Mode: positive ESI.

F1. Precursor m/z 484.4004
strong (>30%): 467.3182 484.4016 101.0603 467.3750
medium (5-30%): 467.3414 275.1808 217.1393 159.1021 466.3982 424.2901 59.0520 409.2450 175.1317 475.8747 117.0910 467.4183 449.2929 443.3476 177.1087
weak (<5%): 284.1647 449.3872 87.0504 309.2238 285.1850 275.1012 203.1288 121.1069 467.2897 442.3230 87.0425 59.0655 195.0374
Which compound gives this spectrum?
Mass differences fit NH3 to 467.3750. Low-mass fragments fit 159.1021 C8H15O3+, 101.0603 C5H9O2+. Retention 248 s.

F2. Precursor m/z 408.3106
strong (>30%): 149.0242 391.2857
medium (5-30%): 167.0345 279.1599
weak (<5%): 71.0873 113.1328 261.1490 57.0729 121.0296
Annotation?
Ion C24H42NO4+, likely [M+NH4]+ of C24H38O4; structure open. Class: Benzene and substituted derivatives. Retention 251 s.
Peak formulas, by exact mass: m/z 149.0242 C8H5O3+; m/z 167.0345 C8H7O4+; m/z 279.1599 C16H23O4+; m/z 391.2857 C24H39O4+ loss of NH3
Possible structures for C24H38O4 [M+NH4]+ (probability): 0.30 Bis(2-ethylhexyl) terephthalate, CCCCC(CC)COC(=O)c1ccc(C(=O)OCC(CC)CCCC)cc1; 0.09 bis(2-ethylhexyl) benzene-1,3-dicarboxylate, CCCCC(CC)COC(=O)c1cccc(C(=O)OCC(CC)CCCC)c1; 0.06 dioctyl benzene-1,4-dicarboxylate, CCCCCCCCOC(=O)c1ccc(C(=O)OCCCCCCCC)cc1; 0.04 bis(6-methylheptyl) benzene-1,3-dicarboxylate, CC(C)CCCCCOC(=O)c1cccc(C(=O)OCCCCCC(C)C)c1; 0.04 dioctyl benzene-1,3-dicarboxylate, CCCCCCCCOC(=O)c1cccc(C(=O)OCCCCCCCC)c1; 0.47 not listed

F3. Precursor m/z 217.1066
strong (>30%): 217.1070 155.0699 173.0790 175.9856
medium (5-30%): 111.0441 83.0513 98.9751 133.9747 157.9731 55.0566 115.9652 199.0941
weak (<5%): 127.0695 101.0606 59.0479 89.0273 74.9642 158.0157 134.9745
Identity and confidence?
Best ion formula, uncertain: C10H17O5+. This spectrum alone may not be enough to confirm it. Retention 264 s.

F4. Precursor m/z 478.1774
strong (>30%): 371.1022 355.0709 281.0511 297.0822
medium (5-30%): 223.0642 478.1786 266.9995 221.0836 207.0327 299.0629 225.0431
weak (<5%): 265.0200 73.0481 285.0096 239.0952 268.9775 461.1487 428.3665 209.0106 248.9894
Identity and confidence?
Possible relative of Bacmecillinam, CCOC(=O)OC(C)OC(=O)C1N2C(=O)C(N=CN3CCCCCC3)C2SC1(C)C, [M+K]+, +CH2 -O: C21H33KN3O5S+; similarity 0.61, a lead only. Retention 270 s.

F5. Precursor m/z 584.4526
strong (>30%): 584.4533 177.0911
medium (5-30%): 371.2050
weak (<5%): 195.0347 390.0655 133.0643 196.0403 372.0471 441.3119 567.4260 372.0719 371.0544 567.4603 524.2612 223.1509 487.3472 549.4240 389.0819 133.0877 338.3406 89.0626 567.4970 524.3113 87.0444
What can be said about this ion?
Ranked ion formulas (unconfirmed): C33H62NO7+, score 0.67. Under C33H62NO7+: fragments: 371.2050 C19H31O7+, 177.0911 C11H13O2+, 133.0643 C9H9O+. Retention 275 s.

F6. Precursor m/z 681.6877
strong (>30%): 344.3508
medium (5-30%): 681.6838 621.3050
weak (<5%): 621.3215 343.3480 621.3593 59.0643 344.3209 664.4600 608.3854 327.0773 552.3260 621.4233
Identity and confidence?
Ranked ion formulas (unconfirmed): C43H89N2O3+, score 0.39. Retention 278 s.

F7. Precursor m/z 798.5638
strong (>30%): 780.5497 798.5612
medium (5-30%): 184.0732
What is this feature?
Ion C44H81NO9P+, likely [M+H]+ of C44H80NO9P; structure open. Retention 279 s.
Peak formulas, by exact mass: m/z 184.0732 C5H15NO4P+; m/z 780.5497 C44H79NO8P+ loss of H2O; m/z 798.5612 C44H81NO9P+ (precursor)

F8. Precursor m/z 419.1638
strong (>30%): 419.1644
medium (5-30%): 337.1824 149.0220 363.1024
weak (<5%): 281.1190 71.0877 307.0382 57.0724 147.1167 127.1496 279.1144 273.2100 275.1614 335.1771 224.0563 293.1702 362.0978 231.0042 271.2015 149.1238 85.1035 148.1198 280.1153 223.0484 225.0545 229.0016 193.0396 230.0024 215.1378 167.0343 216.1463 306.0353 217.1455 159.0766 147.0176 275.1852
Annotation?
Mass differences fit C4H8 to 363.1024. Low-mass fragments fit 159.0766 C6H11N2O3+, 147.1167 C11H15+. Retention 282 s.

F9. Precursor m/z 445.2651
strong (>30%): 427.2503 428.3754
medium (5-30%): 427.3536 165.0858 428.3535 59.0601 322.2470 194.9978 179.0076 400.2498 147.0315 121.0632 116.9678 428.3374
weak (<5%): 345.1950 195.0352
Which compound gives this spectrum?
Best ion formula, uncertain: C20H37N4O7+. This spectrum alone may not be enough to confirm it. Retention 283 s.

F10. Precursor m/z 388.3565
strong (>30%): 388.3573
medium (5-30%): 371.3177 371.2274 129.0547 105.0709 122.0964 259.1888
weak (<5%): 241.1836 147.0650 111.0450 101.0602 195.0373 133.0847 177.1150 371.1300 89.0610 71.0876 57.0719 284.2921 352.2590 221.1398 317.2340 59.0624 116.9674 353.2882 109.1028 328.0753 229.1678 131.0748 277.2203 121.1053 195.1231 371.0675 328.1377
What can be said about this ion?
Low-mass fragments fit 122.0964 C8H12N+, 111.0450 C6H7O2+, 105.0709 C8H9+, 101.0602 C5H9O2+. Retention 298 s.

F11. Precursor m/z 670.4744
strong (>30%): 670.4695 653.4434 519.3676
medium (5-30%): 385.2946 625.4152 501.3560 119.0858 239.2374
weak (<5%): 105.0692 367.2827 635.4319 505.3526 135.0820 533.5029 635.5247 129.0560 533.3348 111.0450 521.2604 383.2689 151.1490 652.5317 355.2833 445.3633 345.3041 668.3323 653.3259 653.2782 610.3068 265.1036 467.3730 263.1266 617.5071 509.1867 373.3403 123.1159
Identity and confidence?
Low-mass fragments fit 119.0858 C9H11+, 105.0692 C8H9+. Retention 307 s.

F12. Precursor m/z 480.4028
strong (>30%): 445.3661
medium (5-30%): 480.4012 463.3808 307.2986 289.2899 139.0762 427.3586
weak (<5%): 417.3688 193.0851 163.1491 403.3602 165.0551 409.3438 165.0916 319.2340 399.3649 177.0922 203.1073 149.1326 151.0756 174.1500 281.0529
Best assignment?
Ion C29H54NO4+, likely [M+NH4]+ of C29H50O4; structure open. Retention 309 s.
Peak formulas, by exact mass: m/z 139.0762 C8H11O2+; m/z 289.2899 C21H37+; m/z 307.2986 C21H39O+; m/z 427.3586 C29H47O2+ loss of 2 H2O + NH3; m/z 445.3661 C29H49O3+ loss of H2O + NH3; m/z 463.3808 C29H51O4+ loss of NH3; m/z 480.4012 C29H54NO4+ (precursor)
Possible structures for C29H50O4 [M+NH4]+ (probability): 0.19 Alpha-Tocospiro A, CC(=O)C1(O)C(C)=C(C)C(=O)C12CCC(C)(CCCC(C)CCCC(C)CCCC(C)C)O2; 0.12 CC1=C(C)C(=O)C2(CCC(C)(O)CCCC(C)CCCC(C)CCCC(C)C)OC2(C)C1=O; 0.07 CC(=O)C12OC(C)(CCCC(C)CCCC(C)CCCC(C)C)CCC1(O)C(=O)C(C)=C2C; 0.62 not listed

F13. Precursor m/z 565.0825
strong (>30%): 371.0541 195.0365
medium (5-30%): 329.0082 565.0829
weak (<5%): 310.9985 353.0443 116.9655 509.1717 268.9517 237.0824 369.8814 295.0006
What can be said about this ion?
Ranked ion formulas (unconfirmed): C16H27N2O16P2+, score 0.51. The first would be C16H26N2O16P2 as [M+H]+. Retention 313 s.

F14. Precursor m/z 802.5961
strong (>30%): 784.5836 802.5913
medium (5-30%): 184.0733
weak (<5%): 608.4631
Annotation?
A weak lead: PC 36:2;O, C44H84NO9P, [M+H]+. This scan alone may not settle the call. Retention 315 s.
Peak formulas, by exact mass: m/z 184.0733 C5H15NO4P+; m/z 784.5836 C44H83NO8P+ loss of H2O; m/z 802.5913 C44H85NO9P+ (precursor)

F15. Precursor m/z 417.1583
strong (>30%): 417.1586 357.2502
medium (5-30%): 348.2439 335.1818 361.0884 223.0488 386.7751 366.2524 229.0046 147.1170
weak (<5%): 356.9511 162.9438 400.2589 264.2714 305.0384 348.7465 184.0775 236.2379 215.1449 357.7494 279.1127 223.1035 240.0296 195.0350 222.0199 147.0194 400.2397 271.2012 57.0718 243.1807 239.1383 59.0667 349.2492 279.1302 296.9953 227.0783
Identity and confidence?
Best ion formula, uncertain: C19H31O6P2+. Retention 316 s.

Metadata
Method: positive mode
Run type: pooled QC
Dataset: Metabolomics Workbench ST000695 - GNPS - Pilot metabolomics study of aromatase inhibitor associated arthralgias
